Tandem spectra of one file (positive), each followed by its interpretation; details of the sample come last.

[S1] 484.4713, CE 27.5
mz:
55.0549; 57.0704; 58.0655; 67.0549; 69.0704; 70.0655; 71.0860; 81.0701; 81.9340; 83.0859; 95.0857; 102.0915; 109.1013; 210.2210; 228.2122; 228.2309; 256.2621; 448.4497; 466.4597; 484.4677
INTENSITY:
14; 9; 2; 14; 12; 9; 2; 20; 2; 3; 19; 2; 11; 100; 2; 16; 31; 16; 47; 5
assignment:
C4H7+; C4H9+; -; C5H7+; C5H9+; C4H8N+; -; C6H9+; -; -; C7H11+; -; C8H13+; C14H28N+; -; -; -; C30H58NO+; -; C30H62NO3+ precursor
ID: Likely the lipid Cer 30:0;O2 (C30H61NO3, [M+H]+). Estimated probability 0.79.

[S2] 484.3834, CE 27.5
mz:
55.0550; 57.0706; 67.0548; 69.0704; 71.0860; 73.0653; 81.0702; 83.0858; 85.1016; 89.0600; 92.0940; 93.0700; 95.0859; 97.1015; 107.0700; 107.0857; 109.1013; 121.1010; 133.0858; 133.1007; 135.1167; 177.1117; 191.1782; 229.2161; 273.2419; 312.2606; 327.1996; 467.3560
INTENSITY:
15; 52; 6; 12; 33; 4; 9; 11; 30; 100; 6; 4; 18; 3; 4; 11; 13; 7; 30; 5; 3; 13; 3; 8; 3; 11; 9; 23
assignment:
C4H7+; C4H9+; C5H7+; C5H9+; C5H11+; -; C6H9+; C6H11+; C6H13+; C4H9O2+; -; -; C7H11+; -; -; C8H11+; C8H13+; C9H13+; C6H13O3+; C10H13+; -; C8H17O4+; -; C14H29O2+; -; -; -; C24H51O8+
ID: Ion C24H54NO8+, likely [M+NH4]+ of C24H50O8; structure open. Class: Organooxygen compounds. Estimated probability 0.79.
Ranked candidates for C24H50O8 [M+NH4]+: CCCCCCCCCCOCCOCCOCCOCCOCCOCCOCCO 0.44 | not listed 0.56

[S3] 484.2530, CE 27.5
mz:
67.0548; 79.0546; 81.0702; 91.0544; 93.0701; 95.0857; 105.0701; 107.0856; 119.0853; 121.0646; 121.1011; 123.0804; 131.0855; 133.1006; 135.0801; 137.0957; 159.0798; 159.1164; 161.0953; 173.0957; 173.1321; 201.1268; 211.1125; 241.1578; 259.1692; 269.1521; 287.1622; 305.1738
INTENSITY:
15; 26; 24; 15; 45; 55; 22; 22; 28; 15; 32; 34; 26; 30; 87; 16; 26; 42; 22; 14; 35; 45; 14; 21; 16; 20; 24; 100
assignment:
C5H7+; C6H7+; C6H9+; C7H7+; C7H9+; C7H11+; C8H9+; C8H11+; C9H11+; C8H9O+; C9H13+; C8H11O+; C10H11+; C10H13+; C9H11O+; C9H13O+; C11H11O+; C12H15+; C11H13O+; C12H13O+; C13H17+; C14H17O+; C15H15O+; C17H21O+; C17H23O2+; -; -; C18H25O4+
ID: Best ion formula, uncertain: C24H38NO9+. Estimated probability 0.83.

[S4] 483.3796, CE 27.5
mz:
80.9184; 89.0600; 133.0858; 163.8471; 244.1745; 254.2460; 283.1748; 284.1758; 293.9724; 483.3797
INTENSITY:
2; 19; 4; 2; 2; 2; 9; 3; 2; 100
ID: Low-mass fragments fit 133.0858 C6H13O3+, 89.0600 C4H9O2+.

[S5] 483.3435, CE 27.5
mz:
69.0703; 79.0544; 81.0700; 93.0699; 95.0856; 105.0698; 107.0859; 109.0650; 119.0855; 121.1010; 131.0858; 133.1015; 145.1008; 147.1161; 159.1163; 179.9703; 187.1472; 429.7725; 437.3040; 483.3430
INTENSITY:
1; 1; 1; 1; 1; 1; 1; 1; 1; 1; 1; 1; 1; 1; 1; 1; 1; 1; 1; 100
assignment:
C5H9+; C6H7+; C6H9+; C7H9+; C7H11+; C8H9+; C8H11+; C7H9O+; C9H11+; C9H13+; C10H11+; C10H13+; C11H13+; C11H15+; C12H15+; -; C14H19+; -; -; C29H48NaO4+ precursor
ID: [M+Na]+ of C29H48O4; best candidate, uncertain: Lexacalcitol, C=C1C(=CC=C2CCCC3(C)C2CCC3C(C)OCCCC(O)(CC)CC)CC(O)CC1O. Class: Steroids and steroid derivatives. Estimated probability 0.70.
Ranked candidates for C29H48O4 [M+Na]+: Lexacalcitol, C=C1C(=CC=C2CCCC3(C)C2CCC3C(C)OCCCC(O)(CC)CC)CC(O)CC1O 0.70 | C=C1C(=CC=C2CCCC3(C)C2CCC3C(C)C(CCC(C)(C)O)OCC)CC(O)CC1O 0.05 | CCOC1C(C=CC2=CCCC3(C)C2CCC3C(C)CCCC(C)(C)O)=C(C)C(O)CC1O 0.05 | not listed 0.20

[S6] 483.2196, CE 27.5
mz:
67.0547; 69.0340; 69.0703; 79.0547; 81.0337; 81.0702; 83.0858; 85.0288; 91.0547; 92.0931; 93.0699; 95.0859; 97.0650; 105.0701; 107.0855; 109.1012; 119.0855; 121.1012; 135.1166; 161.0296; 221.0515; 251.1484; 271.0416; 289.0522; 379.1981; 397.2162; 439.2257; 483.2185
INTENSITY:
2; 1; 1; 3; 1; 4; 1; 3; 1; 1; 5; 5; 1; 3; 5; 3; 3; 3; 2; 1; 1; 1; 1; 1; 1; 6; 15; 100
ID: Low-mass fragments fit 135.1166 C10H15+, 121.1012 C9H13+, 119.0855 C9H11+, 109.1012 C8H13+, 107.0855 C8H11+, 105.0701 C8H9+, 97.0650 C6H9O+, 95.0859 C7H11+, 93.0699 C7H9+, 91.0547 C7H7+, 85.0288 C4H5O2+, 83.0858 C6H11+, 81.0702 C6H9+, 81.0337 C5H5O+, 79.0547 C6H7+, 69.0703 C5H9+, 69.0340 C4H5O+, 67.0547 C5H7+.

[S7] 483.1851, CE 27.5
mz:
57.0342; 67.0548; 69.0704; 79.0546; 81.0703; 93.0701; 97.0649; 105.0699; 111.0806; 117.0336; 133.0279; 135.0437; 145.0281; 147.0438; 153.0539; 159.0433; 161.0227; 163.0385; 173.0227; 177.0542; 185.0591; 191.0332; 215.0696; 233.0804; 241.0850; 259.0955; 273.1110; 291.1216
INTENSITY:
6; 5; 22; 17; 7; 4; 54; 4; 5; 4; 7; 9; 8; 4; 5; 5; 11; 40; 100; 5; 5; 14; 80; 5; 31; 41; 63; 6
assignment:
C3H5O+; C5H7+; C5H9+; C6H7+; C6H9+; C7H9+; C6H9O+; C8H9+; C7H11O+; -; C8H5O2+; C8H7O2+; C9H5O2+; -; C8H9O3+; C10H7O2+; C9H5O3+; C9H7O3+; -; C10H9O3+; C12H9O2+; C10H7O4+; C13H11O3+; C13H13O4+; C15H13O3+; C15H15O4+; C16H17O4+; C16H19O5+
ID: Ion C23H31O11+, likely [M+H]+ of C23H30O11; structure open. Estimated probability 0.75.

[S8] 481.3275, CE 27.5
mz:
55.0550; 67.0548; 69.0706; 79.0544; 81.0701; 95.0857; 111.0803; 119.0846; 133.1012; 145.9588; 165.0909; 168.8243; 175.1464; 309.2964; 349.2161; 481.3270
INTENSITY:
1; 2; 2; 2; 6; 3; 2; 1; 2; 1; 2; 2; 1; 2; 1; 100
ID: Low-mass fragments fit 133.1012 C10H13+, 111.0803 C7H11O+, 95.0857 C7H11+, 81.0701 C6H9+, 79.0544 C6H7+.

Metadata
Study organism: Nerium oleander
Acquired on: Q Exactive
Study: Reference metabolome of Nerium oleander, several tissues, redundant spectra removed
